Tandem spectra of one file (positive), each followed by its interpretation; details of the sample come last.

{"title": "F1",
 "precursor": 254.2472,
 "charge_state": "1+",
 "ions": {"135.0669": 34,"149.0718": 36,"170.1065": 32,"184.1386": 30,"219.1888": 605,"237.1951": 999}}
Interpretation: The ion is C16H32NO+. This scan alone may not settle the call. Much of the strong signal is not assigned to this ion. Retention time: 21.5 min.

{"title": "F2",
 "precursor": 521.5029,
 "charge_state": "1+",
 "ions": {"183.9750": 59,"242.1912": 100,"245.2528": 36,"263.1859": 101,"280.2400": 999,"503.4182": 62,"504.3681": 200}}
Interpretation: Candidate ion formulas, none certain: C33H65N2O2+, score 0.31. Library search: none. Retention time: 21.0 min.

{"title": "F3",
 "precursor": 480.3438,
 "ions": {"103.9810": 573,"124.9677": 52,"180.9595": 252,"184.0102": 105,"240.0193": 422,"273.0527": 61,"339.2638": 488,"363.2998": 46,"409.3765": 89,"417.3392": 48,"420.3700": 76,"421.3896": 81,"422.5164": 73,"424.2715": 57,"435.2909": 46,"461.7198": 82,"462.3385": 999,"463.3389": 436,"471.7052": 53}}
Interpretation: The ion is C24H51NO6P+. This scan alone may not settle the call. Retention time: 21.5 min.

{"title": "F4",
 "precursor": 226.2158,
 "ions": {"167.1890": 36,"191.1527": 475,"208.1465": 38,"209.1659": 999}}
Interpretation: The ion is C14H28NO+. This scan alone may not settle the call. Much of the strong signal is not assigned to this ion. Retention time: 20.5 min.

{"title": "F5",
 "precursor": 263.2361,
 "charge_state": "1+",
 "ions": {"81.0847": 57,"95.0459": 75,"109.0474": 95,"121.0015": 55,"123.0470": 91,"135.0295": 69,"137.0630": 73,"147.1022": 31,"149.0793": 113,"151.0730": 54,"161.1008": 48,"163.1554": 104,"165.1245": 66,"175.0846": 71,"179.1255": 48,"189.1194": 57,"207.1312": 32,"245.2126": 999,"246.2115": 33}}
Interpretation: The ion is C18H31O+. This scan alone may not settle the call. Much of the strong signal is not assigned to this ion. Retention time: 20.9 min.

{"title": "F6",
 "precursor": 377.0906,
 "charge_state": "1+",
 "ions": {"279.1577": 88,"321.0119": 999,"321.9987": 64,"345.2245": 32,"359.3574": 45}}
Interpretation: Likely calcium adduct ion: CaC17H21O7+. This scan alone may not settle the call. Confidence 0.77. Retention time: 20.7 min.

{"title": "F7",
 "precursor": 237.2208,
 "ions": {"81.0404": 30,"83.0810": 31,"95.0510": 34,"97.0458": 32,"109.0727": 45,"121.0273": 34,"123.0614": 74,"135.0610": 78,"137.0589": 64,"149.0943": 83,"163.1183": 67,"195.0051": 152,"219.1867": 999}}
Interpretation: The ion is C16H29O+. This scan alone may not settle the call. Much of the strong signal is not assigned to this ion. Retention time: 20.6 min.

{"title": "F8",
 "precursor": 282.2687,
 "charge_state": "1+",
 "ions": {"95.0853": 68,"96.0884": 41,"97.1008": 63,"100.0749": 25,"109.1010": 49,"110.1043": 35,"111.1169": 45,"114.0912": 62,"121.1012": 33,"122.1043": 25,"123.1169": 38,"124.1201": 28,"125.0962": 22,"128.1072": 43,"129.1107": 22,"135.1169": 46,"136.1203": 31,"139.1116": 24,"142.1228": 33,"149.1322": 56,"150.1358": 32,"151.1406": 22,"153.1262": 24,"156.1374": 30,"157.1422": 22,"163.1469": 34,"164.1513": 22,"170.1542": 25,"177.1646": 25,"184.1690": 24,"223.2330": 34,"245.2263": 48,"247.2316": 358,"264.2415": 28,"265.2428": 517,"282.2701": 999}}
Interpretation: Neutral losses: NH3 to 265.2428, H2O + NH3 to 247.2316. No confident formula. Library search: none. Retention time: 21.4 min.

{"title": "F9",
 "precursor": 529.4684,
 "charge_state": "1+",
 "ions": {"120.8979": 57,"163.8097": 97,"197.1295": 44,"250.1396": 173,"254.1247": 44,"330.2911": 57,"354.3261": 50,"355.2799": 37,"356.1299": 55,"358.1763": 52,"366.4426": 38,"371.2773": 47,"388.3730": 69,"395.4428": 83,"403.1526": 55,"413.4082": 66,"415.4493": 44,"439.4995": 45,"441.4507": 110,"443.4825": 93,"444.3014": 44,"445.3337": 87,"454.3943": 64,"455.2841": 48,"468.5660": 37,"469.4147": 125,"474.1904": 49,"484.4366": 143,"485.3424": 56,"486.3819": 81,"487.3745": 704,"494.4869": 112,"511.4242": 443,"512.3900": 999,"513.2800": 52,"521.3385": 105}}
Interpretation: Tentative composition C32H62N2NaO2+. This ion alone may not settle the call. Much of the strong signal is not assigned to this ion. Retention time: 20.7 min.

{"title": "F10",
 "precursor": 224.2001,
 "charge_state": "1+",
 "ions": {"93.0696": 21,"95.0852": [113, "C7H11+"],"97.1008": [39, "C7H13+"],"100.0754": [28, "C5H10NO+"],"107.0853": [44, "C8H11+"],"109.1009": [159, "C8H13+"],"111.0801": [31, "C7H11O+"],"114.0911": [66, "C6H12NO+"],"119.0853": [29, "C9H11+"],"121.1010": [29, "C9H13+"],"123.1167": [104, "C9H15+"],"125.0960": [41, "C8H13O+ (C6H13N lost)"],"128.1069": [83, "C7H14NO+ (C7H12 lost)"],"133.1011": 69,"135.1168": [26, "C10H15+ (C4H11NO lost)"],"142.1226": [62, "C8H16NO+ (C6H10 lost)"],"147.1168": [56, "C11H15+ (C3H11NO lost)"],"149.1324": [35, "C11H17+ (C3H9NO lost)"],"151.1115": 24,"154.1224": 19,"161.1324": [34, "C12H17+ (C2H9NO lost)"],"163.1481": [31, "C12H19+ (C2H7NO lost)"],"165.1637": [84, "C12H21+ (C2H5NO lost)"],"189.1637": [618, "C14H21+ (H2O + NH3 lost)"],"207.1742": [540, "C14H23O+ (NH3 lost)"],"224.2008": [999, "precursor"]}}
Interpretation: A weak lead: FA 14:2 amide, C14H25NO, [M+H]+. Confidence 0.75. Retention time: 21.2 min.

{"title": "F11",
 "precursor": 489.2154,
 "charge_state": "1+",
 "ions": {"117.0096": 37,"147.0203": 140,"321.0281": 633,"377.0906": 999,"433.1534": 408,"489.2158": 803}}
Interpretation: Neutral losses: C4H8 to 433.1534. Candidate ion formulas, none certain: C23H39O7P2+, score 0.36. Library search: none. Retention time: 20.5 min.

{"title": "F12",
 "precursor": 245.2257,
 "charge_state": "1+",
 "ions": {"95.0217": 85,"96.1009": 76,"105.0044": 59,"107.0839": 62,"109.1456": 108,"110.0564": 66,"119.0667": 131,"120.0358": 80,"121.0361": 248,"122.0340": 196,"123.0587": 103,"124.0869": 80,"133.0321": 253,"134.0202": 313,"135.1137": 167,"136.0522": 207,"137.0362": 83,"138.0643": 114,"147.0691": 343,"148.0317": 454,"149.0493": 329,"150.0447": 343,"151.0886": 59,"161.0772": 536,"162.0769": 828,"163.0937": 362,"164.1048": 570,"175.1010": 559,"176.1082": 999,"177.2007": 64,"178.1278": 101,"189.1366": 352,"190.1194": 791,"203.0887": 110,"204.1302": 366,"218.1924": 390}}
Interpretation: No confident formula. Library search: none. Retention time: 21.1 min.

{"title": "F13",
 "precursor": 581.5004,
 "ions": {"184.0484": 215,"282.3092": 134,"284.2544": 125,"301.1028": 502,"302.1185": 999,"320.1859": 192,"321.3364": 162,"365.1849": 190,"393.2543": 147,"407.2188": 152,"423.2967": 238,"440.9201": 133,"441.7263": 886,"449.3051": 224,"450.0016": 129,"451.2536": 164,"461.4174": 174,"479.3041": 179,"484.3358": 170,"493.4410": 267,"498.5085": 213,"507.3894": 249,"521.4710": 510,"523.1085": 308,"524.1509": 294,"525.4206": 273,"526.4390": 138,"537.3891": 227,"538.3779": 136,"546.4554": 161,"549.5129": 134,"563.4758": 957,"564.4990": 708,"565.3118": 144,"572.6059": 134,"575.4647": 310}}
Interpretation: Tentative composition C36H66N2NaO2+. This ion alone may not settle the call. Retention time: 21.2 min.

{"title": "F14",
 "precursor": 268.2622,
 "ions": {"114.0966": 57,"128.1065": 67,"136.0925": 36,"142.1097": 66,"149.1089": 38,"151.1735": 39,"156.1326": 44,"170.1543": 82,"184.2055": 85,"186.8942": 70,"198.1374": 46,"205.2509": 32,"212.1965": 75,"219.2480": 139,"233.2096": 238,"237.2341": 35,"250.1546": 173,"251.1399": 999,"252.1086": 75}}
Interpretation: Tentative composition C17H34NO+. This scan alone may not settle the call. Retention time: 20.9 min.

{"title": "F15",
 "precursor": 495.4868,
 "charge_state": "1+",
 "ions": {"141.9852": 36,"144.9246": 40,"219.2103": [67, "C16H27+"],"237.2207": [49, "C16H29O+"],"242.2476": [999, "C15H32NO+"],"254.2480": [256, "C16H32NO+"],"272.9294": 32,"368.0293": 39,"439.7309": 31,"457.9020": 38,"479.0450": 66}}
Interpretation: Tentative composition C31H63N2O2+. Confidence 0.80. Retention time: 20.9 min.
Candidates for C31H62N2O2 [M+H]+, with the chance of each: N-[(pentadecanoylamino)methyl]pentadecanamide, CCCCCCCCCCCCCCC(=O)NCNC(=O)CCCCCCCCCCCCCC, p=0.24; none of these, p=0.76

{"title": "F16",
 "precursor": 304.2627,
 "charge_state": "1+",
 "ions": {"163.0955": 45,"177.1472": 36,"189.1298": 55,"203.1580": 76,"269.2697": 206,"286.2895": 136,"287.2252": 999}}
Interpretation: Tentative composition C20H34NO+. Retention time: 21.1 min.

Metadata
Species: Homo sapiens
Acquired on: LTQ Orbitrap Velos
Run details: time: 3 hours; treatment: MERS-CoV delta4b mutant infection; material: Calu-3 2B4 cells; method: lipidomics, positive mode
Data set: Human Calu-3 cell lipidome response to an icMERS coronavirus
